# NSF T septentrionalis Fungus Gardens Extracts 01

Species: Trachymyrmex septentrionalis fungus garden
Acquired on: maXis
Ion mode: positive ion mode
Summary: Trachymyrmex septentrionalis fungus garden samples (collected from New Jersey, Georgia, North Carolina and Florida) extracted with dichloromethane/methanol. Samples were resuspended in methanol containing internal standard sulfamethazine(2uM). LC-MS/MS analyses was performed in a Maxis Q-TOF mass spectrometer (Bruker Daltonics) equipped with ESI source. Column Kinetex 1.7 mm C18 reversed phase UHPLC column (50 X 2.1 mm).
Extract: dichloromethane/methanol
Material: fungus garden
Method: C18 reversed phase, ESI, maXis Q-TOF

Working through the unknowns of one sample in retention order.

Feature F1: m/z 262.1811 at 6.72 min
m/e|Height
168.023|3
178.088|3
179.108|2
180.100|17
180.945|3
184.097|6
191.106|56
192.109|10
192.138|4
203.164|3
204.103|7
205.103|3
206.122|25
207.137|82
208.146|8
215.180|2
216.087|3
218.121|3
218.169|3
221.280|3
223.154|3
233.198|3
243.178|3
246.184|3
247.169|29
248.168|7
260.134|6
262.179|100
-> Ion formula probably C16H24NO2+. A better scan would help confirm this. Confidence 0.66.
Assigned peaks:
262.179: precursor
208.146: C13H20O2+•
207.137: C13H19O2+ (loss of C3H5N)
204.103: C12H14NO2+ (loss of C4H10)
192.138: C12H18NO+ (loss of C4H6O)
191.106: C12H15O2+ (loss of C4H9N)

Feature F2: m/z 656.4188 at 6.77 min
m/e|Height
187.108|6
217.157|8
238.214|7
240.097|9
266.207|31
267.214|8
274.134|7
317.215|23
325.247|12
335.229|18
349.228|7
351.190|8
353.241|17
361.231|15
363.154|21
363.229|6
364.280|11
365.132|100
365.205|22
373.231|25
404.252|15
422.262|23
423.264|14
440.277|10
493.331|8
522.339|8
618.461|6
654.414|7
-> Ion formula probably C32H58N5O9+. A better scan would help confirm this. Confidence 0.72.
Chance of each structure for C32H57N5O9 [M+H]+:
Stephensiolide G, CCCCCCCCCCCC(=O)NC1C(=O)NC(CO)C(=O)NC(CO)C(=O)NC(C(C)C)C(=O)NC(C(C)C)C(=O)OC1C 0.24
none of these 0.76
Assigned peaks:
522.339: C24H48N3O9+
440.277: C24H40O7+•
373.231: C16H31N5O5+•
365.132: C12H21N4O9+
364.280: C17H38N3O5+
363.229: C20H31N2O4+
349.228: C23H29N2O+
335.229: C14H31N4O5+
317.215: C23H27N+•
274.134: C18H16N3+
266.207: C11H28N3O4+
240.097: C10H14N3O4+
187.108: C8H15N2O3+

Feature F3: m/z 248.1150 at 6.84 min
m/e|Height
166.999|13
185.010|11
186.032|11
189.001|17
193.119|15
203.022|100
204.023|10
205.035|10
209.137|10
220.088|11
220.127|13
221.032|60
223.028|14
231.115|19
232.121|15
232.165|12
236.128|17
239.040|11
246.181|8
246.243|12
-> Ion formula probably C10H19ClN3O2+. A better scan would help confirm this. Some main peaks are unassigned, so the spectrum may be mixed.

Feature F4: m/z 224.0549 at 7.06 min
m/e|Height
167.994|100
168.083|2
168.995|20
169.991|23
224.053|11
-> Likely formula C11H13NS2 ([M+H]+, ion C11H14NS2+). A better scan would help confirm this. Confidence 0.88.
Chance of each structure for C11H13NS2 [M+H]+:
2-tert-butylsulfanyl-1,3-benzothiazole, CC(C)(C)Sc1nc2ccccc2s1 0.17
Butylcaptax, CCCCSc1nc2ccccc2s1 0.05
2-butan-2-ylsulfanyl-1,3-benzothiazole, CCC(C)Sc1nc2ccccc2s1 0.03
none of these 0.75
Assigned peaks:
167.994: C7H6NS2+ (loss of C4H8)

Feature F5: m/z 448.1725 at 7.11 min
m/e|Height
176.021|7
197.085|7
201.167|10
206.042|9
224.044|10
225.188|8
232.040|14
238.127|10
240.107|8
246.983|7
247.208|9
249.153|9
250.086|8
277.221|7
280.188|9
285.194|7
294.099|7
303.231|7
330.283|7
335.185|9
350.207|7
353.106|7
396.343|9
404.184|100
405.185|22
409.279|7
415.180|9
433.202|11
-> Ion formula probably C24H27NNaO6+. Confidence 0.81.
Assigned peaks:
404.184: C23H27NNaO4+ (loss of CO2)
250.086: C16H12NO2+
206.042: C8H9NNaO4+

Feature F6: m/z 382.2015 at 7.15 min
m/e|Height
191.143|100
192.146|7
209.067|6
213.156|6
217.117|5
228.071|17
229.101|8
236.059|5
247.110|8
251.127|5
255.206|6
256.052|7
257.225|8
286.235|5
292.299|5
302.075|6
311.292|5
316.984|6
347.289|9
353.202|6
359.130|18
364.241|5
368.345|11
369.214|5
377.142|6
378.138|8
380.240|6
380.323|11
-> Ion formula probably C23H28NO4+. Confidence 0.57.
Assigned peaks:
251.127: C14H19O4+
191.143: C13H19O+

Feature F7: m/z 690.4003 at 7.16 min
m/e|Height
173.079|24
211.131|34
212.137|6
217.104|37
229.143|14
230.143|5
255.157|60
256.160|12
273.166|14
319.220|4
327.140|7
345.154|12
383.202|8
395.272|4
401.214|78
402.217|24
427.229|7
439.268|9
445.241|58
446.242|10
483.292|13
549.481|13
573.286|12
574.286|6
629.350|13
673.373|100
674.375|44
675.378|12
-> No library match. No formula scored well. Precursor loses NH3 to 673.373.

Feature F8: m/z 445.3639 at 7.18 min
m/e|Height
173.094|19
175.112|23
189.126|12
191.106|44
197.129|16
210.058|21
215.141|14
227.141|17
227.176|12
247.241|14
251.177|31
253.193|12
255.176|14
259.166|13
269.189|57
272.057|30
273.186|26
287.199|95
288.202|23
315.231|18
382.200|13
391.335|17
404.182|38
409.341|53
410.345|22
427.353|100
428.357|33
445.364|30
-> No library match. Formula candidates: C24H49N2O5+, score 0.54. Top candidate: [M+H]+ of C24H48N2O5. Assuming C24H49N2O5+: main product ions: 427.353 C24H47N2O4+, 409.341 C24H45N2O3+, 259.166 C12H23N2O4+, 197.129 C10H17N2O2+, 191.106 C12H15O2+, 175.112 C12H15O+. Precursor loses H2O to 427.353.

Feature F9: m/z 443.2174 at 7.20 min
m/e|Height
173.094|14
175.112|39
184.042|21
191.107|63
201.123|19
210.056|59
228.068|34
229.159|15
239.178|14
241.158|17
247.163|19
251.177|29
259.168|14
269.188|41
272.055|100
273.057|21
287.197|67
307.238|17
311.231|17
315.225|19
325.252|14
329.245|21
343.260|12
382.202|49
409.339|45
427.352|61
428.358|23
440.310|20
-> Ion formula probably C24H31N2O6+. Another ion of the same compound would help confirm this.

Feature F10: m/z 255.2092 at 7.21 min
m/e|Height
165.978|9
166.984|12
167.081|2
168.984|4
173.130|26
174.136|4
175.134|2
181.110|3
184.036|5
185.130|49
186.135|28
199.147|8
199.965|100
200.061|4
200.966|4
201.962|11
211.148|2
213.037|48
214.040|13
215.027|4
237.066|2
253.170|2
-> Ion formula probably C19H27+. Possibly formed in the source. Some main peaks are unassigned, so the spectrum may be mixed.

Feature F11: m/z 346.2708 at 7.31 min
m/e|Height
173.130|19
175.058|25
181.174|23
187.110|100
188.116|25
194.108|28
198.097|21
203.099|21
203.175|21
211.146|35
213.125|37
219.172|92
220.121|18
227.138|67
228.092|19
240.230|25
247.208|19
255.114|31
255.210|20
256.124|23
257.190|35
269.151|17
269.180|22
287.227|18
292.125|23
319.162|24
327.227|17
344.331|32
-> Ion formula probably C20H37NNaO2+. Another ion of the same compound would help confirm this. Some main peaks are unassigned, so the spectrum may be mixed.

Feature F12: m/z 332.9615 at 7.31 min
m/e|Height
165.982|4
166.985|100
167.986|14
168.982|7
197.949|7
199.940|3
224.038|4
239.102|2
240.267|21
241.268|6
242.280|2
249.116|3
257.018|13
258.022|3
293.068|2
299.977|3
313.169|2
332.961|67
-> Likely inorganic or metal-containing ion. Confidence 0.80.

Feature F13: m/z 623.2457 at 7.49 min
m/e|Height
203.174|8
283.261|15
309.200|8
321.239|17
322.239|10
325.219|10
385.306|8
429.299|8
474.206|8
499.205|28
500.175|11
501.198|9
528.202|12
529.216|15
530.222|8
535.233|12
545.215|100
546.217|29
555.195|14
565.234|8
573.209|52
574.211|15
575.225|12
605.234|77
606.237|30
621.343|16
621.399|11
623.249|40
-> Ion formula probably C35H35N4O7+. A better scan would help confirm this.

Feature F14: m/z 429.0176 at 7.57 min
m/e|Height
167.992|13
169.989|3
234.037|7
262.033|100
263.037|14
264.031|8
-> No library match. Formula candidates: C14H13N4O8S2+, score 0.19.

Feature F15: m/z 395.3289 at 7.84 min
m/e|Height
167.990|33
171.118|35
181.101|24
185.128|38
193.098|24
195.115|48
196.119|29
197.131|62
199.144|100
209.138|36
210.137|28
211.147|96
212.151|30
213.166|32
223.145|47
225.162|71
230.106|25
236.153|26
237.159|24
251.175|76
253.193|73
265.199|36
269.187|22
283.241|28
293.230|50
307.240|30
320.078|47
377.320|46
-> Ion formula probably C28H43O+. A better scan would help confirm this. Some main peaks are unassigned, so the spectrum may be mixed.

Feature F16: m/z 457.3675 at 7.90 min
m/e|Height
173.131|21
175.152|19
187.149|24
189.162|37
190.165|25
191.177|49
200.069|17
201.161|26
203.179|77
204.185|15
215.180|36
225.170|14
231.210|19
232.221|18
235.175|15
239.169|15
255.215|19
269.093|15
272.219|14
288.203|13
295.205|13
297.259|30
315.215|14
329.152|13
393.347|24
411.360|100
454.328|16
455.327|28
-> Likely formula C30H48O3 ([M+H]+, ion C30H49O3+). Some main peaks are unassigned, so the spectrum may be mixed.

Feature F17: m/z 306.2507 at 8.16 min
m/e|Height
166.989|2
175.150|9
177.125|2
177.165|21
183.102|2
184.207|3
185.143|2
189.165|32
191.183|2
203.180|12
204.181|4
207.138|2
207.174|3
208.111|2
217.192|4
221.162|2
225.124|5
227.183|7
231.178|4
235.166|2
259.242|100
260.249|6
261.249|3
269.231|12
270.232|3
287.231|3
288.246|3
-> Ion formula probably C20H33O2+. The selected precursor is its M+1 isotope peak. Confidence 0.85.

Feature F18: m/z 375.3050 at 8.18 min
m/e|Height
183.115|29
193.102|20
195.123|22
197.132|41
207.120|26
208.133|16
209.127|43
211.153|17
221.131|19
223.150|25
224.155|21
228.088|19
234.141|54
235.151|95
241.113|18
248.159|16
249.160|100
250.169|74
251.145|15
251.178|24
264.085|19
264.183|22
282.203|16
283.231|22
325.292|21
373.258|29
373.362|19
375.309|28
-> Ion formula probably C28H39+. Another ion of the same compound would help confirm this. Some main peaks are unassigned, so the spectrum may be mixed.

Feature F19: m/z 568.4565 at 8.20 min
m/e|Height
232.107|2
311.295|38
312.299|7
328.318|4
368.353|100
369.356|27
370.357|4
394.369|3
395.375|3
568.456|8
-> Likely formula C33H61NO6 ([M+H]+, ion C33H62NO6+). Confidence 0.84.
Chance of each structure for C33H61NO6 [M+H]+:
CCCCCCCCCCCCCCCCCC(=O)OCCN1C(C)(C)CC(OC(=O)CCC(=O)O)CC1(C)C (in silico) 0.21
none of these 0.79
Assigned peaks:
568.456: precursor
368.353: C23H46NO2+
311.295: C20H39O2+
